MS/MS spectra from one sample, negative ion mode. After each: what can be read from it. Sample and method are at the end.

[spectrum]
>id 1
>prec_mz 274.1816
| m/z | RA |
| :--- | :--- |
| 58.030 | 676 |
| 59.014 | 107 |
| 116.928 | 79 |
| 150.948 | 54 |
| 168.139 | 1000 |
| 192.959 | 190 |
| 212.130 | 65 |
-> Candidate ion formulas, none certain: C17H24NO2-, score 0.80. The first would be C17H25NO2 as [M-H]-. Under C17H24NO2-: fragments: 168.139 C10H18NO-, 59.014 C2H3O2-, 58.030 C2H4NO-. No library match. CE 27.5.

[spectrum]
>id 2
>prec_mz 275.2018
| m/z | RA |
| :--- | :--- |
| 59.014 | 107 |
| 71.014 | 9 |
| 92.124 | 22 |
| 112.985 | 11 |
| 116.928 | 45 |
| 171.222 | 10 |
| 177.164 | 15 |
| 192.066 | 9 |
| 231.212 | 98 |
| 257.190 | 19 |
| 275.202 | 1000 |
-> Tentatively the lipid FA 18:4 (C18H28O2, [M-H]-). Confidence 0.55. CE 27.5.
Peak assignments: 59.014 = C2H3O2-; 71.014 = C3H3O2-; 177.164 = C13H21-; 231.212 = C17H27-; 257.190 = C18H25O-; 275.202 = precursor

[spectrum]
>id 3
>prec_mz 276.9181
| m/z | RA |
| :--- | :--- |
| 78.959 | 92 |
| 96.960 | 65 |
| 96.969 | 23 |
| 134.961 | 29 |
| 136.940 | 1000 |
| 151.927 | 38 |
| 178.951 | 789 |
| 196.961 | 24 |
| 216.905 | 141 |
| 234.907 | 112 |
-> Reads as inorganic or metal-containing ion. Confidence 0.80. CE 27.5.

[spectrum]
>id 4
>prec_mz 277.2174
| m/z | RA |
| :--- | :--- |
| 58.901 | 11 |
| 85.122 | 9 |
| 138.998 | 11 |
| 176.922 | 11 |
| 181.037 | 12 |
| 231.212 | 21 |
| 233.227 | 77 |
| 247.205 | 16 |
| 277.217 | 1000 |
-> Mass differences fit CO2 to 233.227, CH2O2 to 231.212. Candidate ion formulas, none certain: C18H29O2-, score 0.75. Under C18H29O2-: fragment formulas: 233.227 C17H29-, 231.212 C17H27-. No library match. CE 27.5.

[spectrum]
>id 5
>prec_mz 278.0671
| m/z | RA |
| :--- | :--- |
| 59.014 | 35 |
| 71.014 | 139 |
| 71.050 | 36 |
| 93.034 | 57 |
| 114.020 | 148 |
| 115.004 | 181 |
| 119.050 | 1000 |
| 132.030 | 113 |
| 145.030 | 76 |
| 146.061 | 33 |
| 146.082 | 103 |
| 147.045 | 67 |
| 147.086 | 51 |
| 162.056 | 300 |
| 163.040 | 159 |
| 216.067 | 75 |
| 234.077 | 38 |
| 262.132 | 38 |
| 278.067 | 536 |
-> [M-H]- of C13H13NO6; a weak lead is N-Coumaroyl-aspartic acid, O=C(O)CC(NC(=O)C=Cc1ccc(O)cc1)C(=O)O or something close to it. Likely class: Carboxylic acids and derivatives. Confidence 0.51. CE 27.5.
Candidates for C13H13NO6 [M-H]-, with the chance of each: 0.34 N-Coumaroyl-aspartic acid, O=C(O)CC(NC(=O)C=Cc1ccc(O)cc1)C(=O)O; 0.12 O=C(O)CC(NC(=O)C=Cc1cccc(O)c1)C(=O)O; 0.54 other
Peak assignments: 71.014 = C3H3O2-; 93.034 = C6H5O-; 114.020 = C4H4NO3-; 115.004 = C4H3O4-; 119.050 = C8H7O-; 132.030 = C4H6NO4-; 145.030 = C9H5O2-; 147.045 = C9H7O2-; 162.056 = C9H8NO2-; 163.040 = C9H7O3-; 216.067 = C12H10NO3-; 278.067 = precursor

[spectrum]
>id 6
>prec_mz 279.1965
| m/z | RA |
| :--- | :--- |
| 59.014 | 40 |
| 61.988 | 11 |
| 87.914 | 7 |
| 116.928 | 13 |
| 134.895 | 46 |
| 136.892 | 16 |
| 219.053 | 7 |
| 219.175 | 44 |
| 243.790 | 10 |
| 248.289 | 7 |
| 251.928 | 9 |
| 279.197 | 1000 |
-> The ion is C17H27O3-. CE 27.5.

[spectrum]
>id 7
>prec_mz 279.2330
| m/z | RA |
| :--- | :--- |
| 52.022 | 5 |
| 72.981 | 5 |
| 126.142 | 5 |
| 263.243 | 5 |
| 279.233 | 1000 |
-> Likely formula C18H32O2 ([M-H]-, ion C18H31O2-). CE 27.5.

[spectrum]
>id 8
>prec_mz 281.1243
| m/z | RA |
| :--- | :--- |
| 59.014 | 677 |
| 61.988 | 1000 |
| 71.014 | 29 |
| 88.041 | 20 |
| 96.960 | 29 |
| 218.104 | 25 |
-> Ion formula probably C11H21O8-. CE 27.5.

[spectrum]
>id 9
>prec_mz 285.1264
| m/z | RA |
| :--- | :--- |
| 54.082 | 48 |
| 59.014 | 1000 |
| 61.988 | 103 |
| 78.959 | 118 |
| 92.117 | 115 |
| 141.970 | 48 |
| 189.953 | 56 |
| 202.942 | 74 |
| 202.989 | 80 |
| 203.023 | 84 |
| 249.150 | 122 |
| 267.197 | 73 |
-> Ion formula probably C15H22ClO3-. Confidence 0.74. CE 27.5.
Peak assignments: 59.014 = C2H3O2-; 78.959 = CClO2-

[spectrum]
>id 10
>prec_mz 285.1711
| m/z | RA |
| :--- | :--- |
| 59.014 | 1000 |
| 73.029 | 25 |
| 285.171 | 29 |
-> Ion formula probably C15H25O5-. Confidence 0.88. CE 27.5.
Peak assignments: 59.014 = C2H3O2-; 285.171 = precursor

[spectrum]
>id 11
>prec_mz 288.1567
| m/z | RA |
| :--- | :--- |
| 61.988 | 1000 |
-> Ion formula probably C12H22N3O5-. Confidence 0.81. CE 27.5.

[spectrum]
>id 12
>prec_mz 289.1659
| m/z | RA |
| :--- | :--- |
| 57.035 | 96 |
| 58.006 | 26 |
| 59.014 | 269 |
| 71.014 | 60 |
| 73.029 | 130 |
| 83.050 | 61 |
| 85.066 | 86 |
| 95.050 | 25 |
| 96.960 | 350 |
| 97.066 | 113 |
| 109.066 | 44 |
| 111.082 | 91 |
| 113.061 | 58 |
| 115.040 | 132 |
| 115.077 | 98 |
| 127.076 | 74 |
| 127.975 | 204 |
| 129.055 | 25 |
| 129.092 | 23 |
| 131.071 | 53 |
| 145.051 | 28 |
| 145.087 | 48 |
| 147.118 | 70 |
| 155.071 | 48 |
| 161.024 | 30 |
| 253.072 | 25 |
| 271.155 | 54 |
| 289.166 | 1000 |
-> Ion formula probably C14H25O6-. Confidence 0.90. CE 27.5.
Peak assignments: 57.035 = C3H5O-; 59.014 = C2H3O2-; 71.014 = C3H3O2-; 73.029 = C3H5O2-; 83.050 = C5H7O-; 85.066 = C5H9O-; 95.050 = C6H7O-; 97.066 = C6H9O-; 109.066 = C7H9O-; 111.082 = C7H11O-; 113.061 = C6H9O2-; 115.040 = C5H7O3-; 115.077 = C6H11O2-; 127.076 = C7H11O2-; 129.055 = C6H9O3-; 129.092 = C7H13O2-; 131.071 = C6H11O3-; 145.051 = C6H9O4-; 145.087 = C7H13O3-; 147.118 = C11H15-; 155.071 = C8H11O3-; 271.155 = C14H23O5-; 289.166 = precursor

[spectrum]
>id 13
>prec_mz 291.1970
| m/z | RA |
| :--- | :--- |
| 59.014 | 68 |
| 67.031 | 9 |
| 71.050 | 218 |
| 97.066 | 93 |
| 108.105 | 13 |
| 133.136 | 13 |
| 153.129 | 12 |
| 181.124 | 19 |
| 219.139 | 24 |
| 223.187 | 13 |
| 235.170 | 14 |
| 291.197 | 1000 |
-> Likely the lipid FA 18:4;O (C18H28O3, [M-H]-). Confidence 0.75. CE 27.5.
Peak assignments: 59.014 = C2H3O2-; 71.050 = C4H7O-; 97.066 = C6H9O-; 153.129 = C10H17O-; 181.124 = C11H17O2-; 219.139 = C14H19O2-; 235.170 = C15H23O2-; 291.197 = precursor

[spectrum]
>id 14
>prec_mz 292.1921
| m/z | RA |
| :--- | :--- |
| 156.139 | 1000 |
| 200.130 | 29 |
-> Likely Nonivamide, CCCCCCCCC(=O)NCc1ccc(O)c(OC)c1 (C17H27NO3, [M-H]-). Likely class: Phenols. Confidence 0.74. CE 27.5.
Candidates for C17H27NO3 [M-H]-, with the chance of each: 0.74 Nonivamide, CCCCCCCCC(=O)NCc1ccc(O)c(OC)c1; 0.16 Nordihydrocapsaicin, COc1cc(CNC(=O)CCCCCC(C)C)ccc1O; 0.10 other
Peak assignments: 156.139 = C9H18NO- from *NC(=O)CCCCCCCC

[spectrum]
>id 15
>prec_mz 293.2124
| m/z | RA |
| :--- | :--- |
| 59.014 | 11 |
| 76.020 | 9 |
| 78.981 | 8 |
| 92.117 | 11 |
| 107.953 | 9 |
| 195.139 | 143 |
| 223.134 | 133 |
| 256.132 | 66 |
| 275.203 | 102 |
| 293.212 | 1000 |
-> Ion formula probably C18H29O3-. The call may need more than this one scan. Confidence 0.67. CE 27.5.
Peak assignments: 59.014 = C2H3O2-; 195.139 = C12H19O2-; 223.134 = C13H19O3-; 293.212 = precursor

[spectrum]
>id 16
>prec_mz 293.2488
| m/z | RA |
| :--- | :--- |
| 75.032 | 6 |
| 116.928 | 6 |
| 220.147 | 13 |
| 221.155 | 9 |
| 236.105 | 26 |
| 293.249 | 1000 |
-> Ion formula probably C19H33O2-. CE 27.5.

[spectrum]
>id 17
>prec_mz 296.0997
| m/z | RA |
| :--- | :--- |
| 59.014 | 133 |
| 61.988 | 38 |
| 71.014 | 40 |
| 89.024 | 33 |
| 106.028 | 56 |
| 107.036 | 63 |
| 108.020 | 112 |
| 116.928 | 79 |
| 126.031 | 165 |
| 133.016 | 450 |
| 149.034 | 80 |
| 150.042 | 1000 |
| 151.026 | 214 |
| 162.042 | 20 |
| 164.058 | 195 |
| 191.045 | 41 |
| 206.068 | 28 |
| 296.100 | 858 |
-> Mass differences fit C5H8O4 to 164.058, C6H10O4 to 150.042. Candidate ion formulas, none certain: C11H14N5O5-, score 0.81. The first would be C11H15N5O5 as [M-H]-. Under C11H14N5O5-: fragment formulas: 191.045 C9H7N2O3-, 164.058 C6H6N5O-, 151.026 C5H3N4O2-, 150.042 C5H4N5O-, 126.031 C4H4N3O2-, 108.020 C4H2N3O-, 107.036 C4H3N4-, 71.014 C3H3O2-, 59.014 C2H3O2-. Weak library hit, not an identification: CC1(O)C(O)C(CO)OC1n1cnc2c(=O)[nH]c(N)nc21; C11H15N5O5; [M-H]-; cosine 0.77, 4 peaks. CE 27.5.

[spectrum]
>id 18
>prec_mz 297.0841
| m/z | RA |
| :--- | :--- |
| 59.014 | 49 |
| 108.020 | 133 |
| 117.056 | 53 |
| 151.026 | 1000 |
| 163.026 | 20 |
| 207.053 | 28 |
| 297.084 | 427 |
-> Tentatively COC1C(O)C(CO)OC1n1cnc2c(=O)[nH]c(=O)[nH]c21 (C11H14N4O6, [M-H]-). Likely class: Purine nucleosides. Confidence 0.63. CE 27.5.
Candidates for C11H14N4O6 [M-H]-, with the chance of each: 0.63 COC1C(O)C(CO)OC1n1cnc2c(=O)[nH]c(=O)[nH]c21; 0.37 other
Peak assignments: 59.014 = C2H3O2-; 108.020 = C4H2N3O-; 117.056 = C5H9O3-; 151.026 = C5H3N4O2-; 297.084 = precursor

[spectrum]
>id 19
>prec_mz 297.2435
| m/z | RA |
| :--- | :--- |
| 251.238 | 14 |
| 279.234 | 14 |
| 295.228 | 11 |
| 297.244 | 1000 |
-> The ion is C18H33O3-. CE 27.5.

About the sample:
Species named by the depositors: Zea mays
Instrument: Q Exactive
Project: Reference metabolome of Zea mays, several tissues, redundant spectra removed
